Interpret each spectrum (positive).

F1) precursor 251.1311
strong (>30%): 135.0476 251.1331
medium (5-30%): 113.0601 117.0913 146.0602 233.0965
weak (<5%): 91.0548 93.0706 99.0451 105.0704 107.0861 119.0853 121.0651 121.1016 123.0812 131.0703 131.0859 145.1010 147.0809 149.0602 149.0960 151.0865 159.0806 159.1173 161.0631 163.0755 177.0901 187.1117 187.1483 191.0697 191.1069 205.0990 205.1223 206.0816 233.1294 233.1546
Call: Tentative formulas, best first: C11H23O4S+ (57% of fragment height). Small ions: 117.0913 C6H13O2+. Retention time: 121 s.

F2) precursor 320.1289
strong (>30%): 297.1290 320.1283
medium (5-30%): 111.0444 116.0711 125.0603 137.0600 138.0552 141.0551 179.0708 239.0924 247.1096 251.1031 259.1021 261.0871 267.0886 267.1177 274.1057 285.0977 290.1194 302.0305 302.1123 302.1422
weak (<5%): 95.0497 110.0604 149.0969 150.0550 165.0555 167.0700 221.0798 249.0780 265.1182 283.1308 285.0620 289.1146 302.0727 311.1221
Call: Losses from the precursor: CH2O to 290.1194. Small ions: 149.0969 C10H13O+, 141.0551 C7H9O3+, 138.0552 C7H8NO2+, 137.0600 C8H9O2+, 125.0603 C7H9O2+, 116.0711 C5H10NO2+, 111.0444 C6H7O2+, 110.0604 C6H8NO+, 95.0497 C6H7O+. Retention time: 120 s.

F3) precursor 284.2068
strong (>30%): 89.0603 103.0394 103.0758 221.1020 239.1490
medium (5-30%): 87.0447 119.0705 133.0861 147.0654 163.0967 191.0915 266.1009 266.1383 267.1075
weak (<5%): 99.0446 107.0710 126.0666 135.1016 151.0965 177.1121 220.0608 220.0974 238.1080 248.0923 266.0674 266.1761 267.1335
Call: Likely formula C12H26O6 ([M+NH4]+, ion C12H30NO6+). Retention time: 129 s.
Assigned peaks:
- m/z 87.0447 C4H7O2+
- m/z 89.0603 C4H9O2+
- m/z 99.0446 C5H7O2+
- m/z 103.0394 C4H7O3+
- m/z 103.0758 C5H11O2+
- m/z 107.0710 C4H11O3+
- m/z 119.0705 C5H11O3+
- m/z 133.0861 C6H13O3+
- m/z 147.0654 C6H11O4+
- m/z 239.1490 C10H23O6+

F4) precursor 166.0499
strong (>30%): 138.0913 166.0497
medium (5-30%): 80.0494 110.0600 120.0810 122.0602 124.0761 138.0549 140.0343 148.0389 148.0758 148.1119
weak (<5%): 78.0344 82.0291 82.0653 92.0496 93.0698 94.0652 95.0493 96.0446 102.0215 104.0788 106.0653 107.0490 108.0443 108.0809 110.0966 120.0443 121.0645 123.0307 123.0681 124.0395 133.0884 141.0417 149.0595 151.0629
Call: Tentative composition C8H8NO3+. Retention time: 124 s.

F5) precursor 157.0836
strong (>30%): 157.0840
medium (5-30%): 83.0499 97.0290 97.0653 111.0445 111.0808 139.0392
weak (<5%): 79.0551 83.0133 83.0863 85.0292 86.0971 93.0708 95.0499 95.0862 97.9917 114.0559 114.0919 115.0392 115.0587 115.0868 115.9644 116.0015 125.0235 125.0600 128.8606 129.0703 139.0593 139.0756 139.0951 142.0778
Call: Small ions: 115.0868 C5H11N2O+, 111.0445 C6H7O2+, 97.0290 C5H5O2+, 83.0499 C5H7O+, 83.0133 C4H3O2+. Retention time: 111 s.

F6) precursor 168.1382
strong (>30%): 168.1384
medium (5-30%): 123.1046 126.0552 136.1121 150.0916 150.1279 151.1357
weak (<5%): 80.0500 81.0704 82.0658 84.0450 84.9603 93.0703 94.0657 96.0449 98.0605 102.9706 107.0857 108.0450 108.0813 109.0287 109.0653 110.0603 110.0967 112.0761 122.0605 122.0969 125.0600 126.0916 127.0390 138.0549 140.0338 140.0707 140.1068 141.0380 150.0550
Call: Likely formula C10H17NO ([M+H]+, ion C10H18NO+). Retention time: 131 s.
Assigned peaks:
- m/z 80.0500 C5H6N+
- m/z 81.0704 C6H9+
- m/z 82.0658 C5H8N+
- m/z 84.0450 C4H6NO+
- m/z 93.0703 C7H9+
- m/z 94.0657 C6H8N+
- m/z 96.0449 C5H6NO+
- m/z 98.0605 C5H8NO+
- m/z 107.0857 C8H11+
- m/z 108.0813 C7H10N+
- m/z 109.0653 C7H9O+
- m/z 110.0603 C6H8NO+
- m/z 110.0967 C7H12N+
- m/z 112.0761 C6H10NO+
- m/z 122.0969 C8H12N+
- m/z 126.0916 C7H12NO+
- m/z 136.1121 C9H14N+
- m/z 140.1068 C8H14NO+
- m/z 150.1279 C10H16N+
- m/z 168.1384 precursor
Possible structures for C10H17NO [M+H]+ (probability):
- Buccoxime, CC12CCCC(C)(CC1)C2=NO: 0.07
- CC1=CC(=NO)C(C(C)C)CC1: 0.03
- none of these: 0.90

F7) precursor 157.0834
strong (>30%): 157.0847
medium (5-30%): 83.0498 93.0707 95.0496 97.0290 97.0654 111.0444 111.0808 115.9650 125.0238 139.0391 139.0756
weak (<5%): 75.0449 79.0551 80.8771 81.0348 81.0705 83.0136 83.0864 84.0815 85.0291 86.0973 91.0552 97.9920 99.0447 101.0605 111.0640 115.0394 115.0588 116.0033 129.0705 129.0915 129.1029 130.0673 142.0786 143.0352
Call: Small ions: 111.0444 C6H7O2+, 99.0447 C5H7O2+, 97.0290 C5H5O2+, 85.0291 C4H5O2+, 83.0498 C5H7O+. Retention time: 118 s.

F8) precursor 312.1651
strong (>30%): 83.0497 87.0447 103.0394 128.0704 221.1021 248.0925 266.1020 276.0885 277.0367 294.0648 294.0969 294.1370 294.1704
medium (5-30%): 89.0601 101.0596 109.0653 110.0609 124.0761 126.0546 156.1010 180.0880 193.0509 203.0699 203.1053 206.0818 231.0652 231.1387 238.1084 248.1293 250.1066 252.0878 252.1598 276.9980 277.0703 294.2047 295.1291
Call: Tentative composition C12H26NO8+. This spectrum alone may not be enough to confirm it. Retention time: 132 s.

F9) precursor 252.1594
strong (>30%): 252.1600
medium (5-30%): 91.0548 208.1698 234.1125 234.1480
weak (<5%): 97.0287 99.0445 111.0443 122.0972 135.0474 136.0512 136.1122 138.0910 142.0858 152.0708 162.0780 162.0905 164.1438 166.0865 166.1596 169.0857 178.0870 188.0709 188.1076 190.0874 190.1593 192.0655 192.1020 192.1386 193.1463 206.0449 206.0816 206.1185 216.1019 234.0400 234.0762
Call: Tentative composition C14H22NO3+. Retention time: 116 s.
Assigned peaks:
- m/z 91.0548 C7H7+
- m/z 97.0287 C5H5O2+
- m/z 99.0445 C5H7O2+
- m/z 111.0443 C6H7O2+
- m/z 122.0972 C8H12N+
- m/z 136.0512 C8H8O2+•
- m/z 136.1122 C9H14N+
- m/z 138.0910 C8H12NO+
- m/z 142.0858 C7H12NO2+
- m/z 152.0708 C8H10NO2+
- m/z 164.1438 C11H18N+
- m/z 166.0865 C9H12NO2+
- m/z 166.1596 C11H20N+
- m/z 169.0857 C9H13O3+
- m/z 178.0870 C10H12NO2+
- m/z 188.1076 C12H14NO+
- m/z 190.0874 C11H12NO2+
- m/z 190.1593 C13H20N+
- m/z 192.1020 C11H14NO2+
- m/z 192.1386 C12H18NO+
- m/z 206.1185 C12H16NO2+
- m/z 208.1698 C13H22NO+
- m/z 252.1600 precursor

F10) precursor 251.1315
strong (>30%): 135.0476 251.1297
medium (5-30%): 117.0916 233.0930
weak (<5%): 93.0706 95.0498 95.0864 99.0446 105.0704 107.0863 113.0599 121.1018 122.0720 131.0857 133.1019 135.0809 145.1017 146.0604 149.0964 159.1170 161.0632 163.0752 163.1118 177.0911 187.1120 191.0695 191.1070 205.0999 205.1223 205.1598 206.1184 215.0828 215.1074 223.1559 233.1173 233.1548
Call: Tentative formulas, best first: C11H23O4S+ (59% of fragment height). Small ions: 117.0916 C6H13O2+. Retention time: 110 s.

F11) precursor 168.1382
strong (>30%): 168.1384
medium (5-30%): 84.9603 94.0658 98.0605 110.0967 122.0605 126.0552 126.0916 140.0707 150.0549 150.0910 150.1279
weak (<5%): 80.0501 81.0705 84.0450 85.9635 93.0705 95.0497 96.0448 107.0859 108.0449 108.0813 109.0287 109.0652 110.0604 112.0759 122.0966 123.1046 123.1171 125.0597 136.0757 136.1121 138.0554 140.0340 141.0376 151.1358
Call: Likely formula C10H17NO ([M+H]+, ion C10H18NO+). Retention time: 117 s.

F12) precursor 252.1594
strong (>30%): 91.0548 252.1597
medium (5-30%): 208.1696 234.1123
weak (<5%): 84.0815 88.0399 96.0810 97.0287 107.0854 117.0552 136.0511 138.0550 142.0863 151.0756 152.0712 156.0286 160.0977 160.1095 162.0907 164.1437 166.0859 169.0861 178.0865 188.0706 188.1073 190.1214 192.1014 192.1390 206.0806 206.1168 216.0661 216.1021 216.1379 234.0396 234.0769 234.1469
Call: Tentative composition C14H22NO3+. Retention time: 127 s.
Assigned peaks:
- m/z 88.0399 C3H6NO2+
- m/z 91.0548 C7H7+
- m/z 117.0552 C5H9O3+
- m/z 142.0863 C7H12NO2+
- m/z 152.0712 C8H10NO2+
- m/z 160.0977 C7H14NO3+
- m/z 164.1437 C11H18N+
- m/z 178.0865 C10H12NO2+
- m/z 188.1073 C12H14NO+
- m/z 192.1014 C11H14NO2+
- m/z 192.1390 C12H18NO+
- m/z 208.1696 C13H22NO+
- m/z 216.1379 C14H18NO+
- m/z 252.1597 precursor

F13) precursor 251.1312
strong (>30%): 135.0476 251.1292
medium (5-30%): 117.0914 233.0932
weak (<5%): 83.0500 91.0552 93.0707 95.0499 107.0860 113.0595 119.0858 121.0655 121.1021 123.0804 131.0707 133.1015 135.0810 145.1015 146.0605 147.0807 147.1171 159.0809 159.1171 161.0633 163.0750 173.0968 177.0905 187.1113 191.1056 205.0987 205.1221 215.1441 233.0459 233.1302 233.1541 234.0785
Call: Tentative formulas, best first: C11H23O4S+ (56% of fragment height). Small ions: 117.0914 C6H13O2+. Retention time: 115 s.

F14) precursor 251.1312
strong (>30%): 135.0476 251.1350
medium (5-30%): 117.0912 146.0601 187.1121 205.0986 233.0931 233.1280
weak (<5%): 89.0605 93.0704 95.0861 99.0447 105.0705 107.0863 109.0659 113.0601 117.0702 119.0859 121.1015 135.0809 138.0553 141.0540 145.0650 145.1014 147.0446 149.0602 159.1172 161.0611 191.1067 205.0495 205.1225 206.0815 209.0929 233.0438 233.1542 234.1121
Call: Tentative formulas, best first: C11H23O4S+ (48% of fragment height). Small ions: 145.1014 C11H13+, 117.0912 C6H13O2+, 107.0863 C8H11+, 95.0861 C7H11+, 93.0704 C7H9+. Retention time: 126 s.

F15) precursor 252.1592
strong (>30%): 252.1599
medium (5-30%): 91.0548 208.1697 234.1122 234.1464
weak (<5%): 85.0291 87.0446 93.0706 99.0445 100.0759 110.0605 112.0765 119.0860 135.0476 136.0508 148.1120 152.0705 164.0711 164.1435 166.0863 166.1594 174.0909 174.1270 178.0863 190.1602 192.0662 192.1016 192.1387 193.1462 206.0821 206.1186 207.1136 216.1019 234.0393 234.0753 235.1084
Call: Tentative composition C14H22NO3+. Retention time: 110 s.

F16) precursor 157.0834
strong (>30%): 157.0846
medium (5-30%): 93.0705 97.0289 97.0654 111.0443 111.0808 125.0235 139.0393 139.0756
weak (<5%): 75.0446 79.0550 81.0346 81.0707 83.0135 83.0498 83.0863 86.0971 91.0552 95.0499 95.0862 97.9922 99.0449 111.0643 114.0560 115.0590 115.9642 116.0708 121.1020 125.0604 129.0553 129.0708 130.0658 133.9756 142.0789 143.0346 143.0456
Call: Small ions: 111.0443 C6H7O2+, 97.0289 C5H5O2+, 83.0498 C5H7O+, 75.0446 C3H7O2+. Retention time: 131 s.

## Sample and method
Source given for the study: environmental samples
Mass spectrometer: Q Exactive
Study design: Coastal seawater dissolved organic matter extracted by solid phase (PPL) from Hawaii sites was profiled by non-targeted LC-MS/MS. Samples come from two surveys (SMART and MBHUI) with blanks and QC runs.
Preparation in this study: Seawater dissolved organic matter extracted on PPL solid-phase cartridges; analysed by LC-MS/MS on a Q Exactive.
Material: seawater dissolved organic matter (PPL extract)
Extract: PPL solid phase extraction
Setting: coastal survey (SMART)
Study: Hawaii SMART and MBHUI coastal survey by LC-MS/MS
Keywords: DOM, Hawaii, Non-targeted LC-MS/MS
